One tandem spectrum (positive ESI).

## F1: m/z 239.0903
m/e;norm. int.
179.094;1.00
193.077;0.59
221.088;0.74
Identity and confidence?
Tentative composition C12H15O5+. This scan alone may not settle the call. Much of the strong signal is not assigned to this ion. RT = 10.3 min

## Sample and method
Acquired on: LTQ Orbitrap Velos (Thermo Scientific)
Preparation in this study: Plasma extraction, reverse phase LC-MS on LTQ Orbitrap Velos, positive electrospray ionization, two analytical batches with pooled QC injections.
Run type: pooled QC
Dataset: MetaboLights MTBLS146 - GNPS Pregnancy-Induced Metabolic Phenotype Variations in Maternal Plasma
Tags: Homo sapiens
Accession: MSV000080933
